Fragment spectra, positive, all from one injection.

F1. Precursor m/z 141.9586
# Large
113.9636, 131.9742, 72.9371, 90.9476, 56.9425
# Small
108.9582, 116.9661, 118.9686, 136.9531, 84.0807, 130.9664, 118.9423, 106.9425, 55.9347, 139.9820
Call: Reads as inorganic or metal-containing ion. (p = 0.80). RT = 6.0 min

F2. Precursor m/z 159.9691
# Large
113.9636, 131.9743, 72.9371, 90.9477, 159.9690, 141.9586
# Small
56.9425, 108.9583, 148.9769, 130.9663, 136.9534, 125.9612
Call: Reads as inorganic or metal-containing ion. (p = 0.80). RT = 6.0 min

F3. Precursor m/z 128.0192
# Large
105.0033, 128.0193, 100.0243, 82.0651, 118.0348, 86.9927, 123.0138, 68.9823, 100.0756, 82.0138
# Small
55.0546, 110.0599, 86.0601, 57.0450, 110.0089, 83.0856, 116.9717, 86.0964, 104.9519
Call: Probably not a sample metabolite as such: magnesium adduct ion, MgC3H6NO3+. (p = 0.67). RT = 6.0 min

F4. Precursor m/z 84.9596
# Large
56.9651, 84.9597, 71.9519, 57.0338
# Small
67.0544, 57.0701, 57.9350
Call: Precursor loses CO to 56.9651. RT = 5.9 min

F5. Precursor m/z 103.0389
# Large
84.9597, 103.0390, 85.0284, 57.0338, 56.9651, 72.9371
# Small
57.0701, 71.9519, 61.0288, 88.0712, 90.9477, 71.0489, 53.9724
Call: C4H7O3+; most likely C4H6O3 as [M+H]+. No structure assigned. RT = 6.0 min

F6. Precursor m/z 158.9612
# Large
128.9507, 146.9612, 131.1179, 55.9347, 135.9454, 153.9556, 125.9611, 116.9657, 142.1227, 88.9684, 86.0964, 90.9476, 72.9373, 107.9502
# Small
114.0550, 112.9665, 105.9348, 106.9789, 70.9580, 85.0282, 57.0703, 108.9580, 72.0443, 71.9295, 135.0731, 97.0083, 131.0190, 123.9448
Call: Reads as inorganic or metal-containing ion. (p = 0.80). RT = 6.0 min

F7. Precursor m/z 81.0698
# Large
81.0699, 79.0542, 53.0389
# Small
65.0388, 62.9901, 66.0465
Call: Ion formula C6H9+; adduct and structure open. RT = 5.9 min

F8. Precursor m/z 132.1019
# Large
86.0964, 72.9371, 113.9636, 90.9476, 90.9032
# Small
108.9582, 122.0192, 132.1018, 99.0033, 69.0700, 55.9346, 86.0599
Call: Tentatively Leucine, CC(C)CC(N)C(=O)O or a related isomer (C6H13NO2, [M+H]+). RT = 6.0 min

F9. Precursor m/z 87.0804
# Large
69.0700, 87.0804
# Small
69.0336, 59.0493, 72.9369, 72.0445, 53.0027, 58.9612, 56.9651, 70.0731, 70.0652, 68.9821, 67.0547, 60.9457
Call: C5H11O+; most likely C5H10O as [M+H]+. No structure assigned. (p = 0.87). RT = 6.0 min.
Peak assignments: 59.0493: C3H7O+ | 69.0700: C5H9+ | 87.0804: C5H11O+ precursor
Possible structures for C5H10O [M+H]+ (probability): 0.26 Pentanal, CCCCC=O | 0.06 Cyclopentanol, OC1CCCC1 | 0.05 1-Penten-3-ol, C=CC(O)CC | 0.05 Tetrahydropyran, C1CCOCC1 | 0.58 other

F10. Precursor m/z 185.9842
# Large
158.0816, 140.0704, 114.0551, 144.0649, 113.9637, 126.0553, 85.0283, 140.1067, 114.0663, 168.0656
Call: Probably not a sample metabolite as such: iron adduct ion, FeC5H8NO3+. This scan alone may not settle the call. (p = 0.89). RT = 5.9 min

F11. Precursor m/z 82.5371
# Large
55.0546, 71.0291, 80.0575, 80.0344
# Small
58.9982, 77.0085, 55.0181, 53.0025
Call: No confident match or formula. RT = 5.9 min

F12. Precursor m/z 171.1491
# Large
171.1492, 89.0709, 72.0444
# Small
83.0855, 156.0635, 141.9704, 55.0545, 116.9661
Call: C9H19N2O+; most likely C9H18N2O as [M+H]+. No structure assigned. (p = 0.89). RT = 6.0 min.
Peak assignments: 72.0444: C3H6NO+ | 83.0855: C6H11+ | 89.0709: C3H9N2O+ | 171.1492: C9H19N2O+ precursor
Possible structures for C9H18N2O [M+H]+ (probability): 0.28 3-Cyclohexyl-1,1-dimethylurea, CN(C)C(=O)NC1CCCCC1 | 0.72 other

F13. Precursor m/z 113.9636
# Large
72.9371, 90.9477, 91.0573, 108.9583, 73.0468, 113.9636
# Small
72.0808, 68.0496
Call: Probably not a sample metabolite as such: iron adduct ion, FeC2H4NO+. (p = 0.97). RT = 5.9 min

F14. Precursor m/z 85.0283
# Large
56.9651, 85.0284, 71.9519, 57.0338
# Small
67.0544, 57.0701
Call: C4H5O2+; most likely C4H4O2 as [M+H]+. No structure assigned. RT = 5.9 min

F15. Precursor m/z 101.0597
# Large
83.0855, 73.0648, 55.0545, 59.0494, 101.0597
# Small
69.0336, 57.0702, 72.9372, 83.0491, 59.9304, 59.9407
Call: C5H9O2+; most likely C5H8O2 as [M+H]+. No structure assigned. (p = 0.99). RT = 6.0 min.
Peak assignments: 55.0545: C4H7+ | 57.0702: C4H9+ | 59.0494: C3H7O+ | 69.0336: C4H5O+ | 73.0648: C4H9O+ | 101.0597: C5H9O2+ precursor
Possible structures for C5H8O2 [M+H]+ (probability): 0.26 Methyl methacrylate, C=C(C)C(=O)OC | 0.05 Tiglic acid, CC=C(C)C(=O)O | 0.69 other

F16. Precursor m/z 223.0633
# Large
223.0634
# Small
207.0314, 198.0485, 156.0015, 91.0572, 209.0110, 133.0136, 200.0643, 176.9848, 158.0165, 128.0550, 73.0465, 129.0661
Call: Reads as siloxane background ion. (p = 0.95). RT = 5.9 min

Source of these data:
Species: Homo sapiens
Preparation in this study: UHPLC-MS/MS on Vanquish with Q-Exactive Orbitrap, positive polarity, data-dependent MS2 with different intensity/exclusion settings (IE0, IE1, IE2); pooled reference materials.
Material: stool
Extract: wet
Method: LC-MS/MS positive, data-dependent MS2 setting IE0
Treatment: vegan diet
Dataset: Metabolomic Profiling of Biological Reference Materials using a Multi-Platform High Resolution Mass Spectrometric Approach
Keywords: Metabolomics, Biofluid
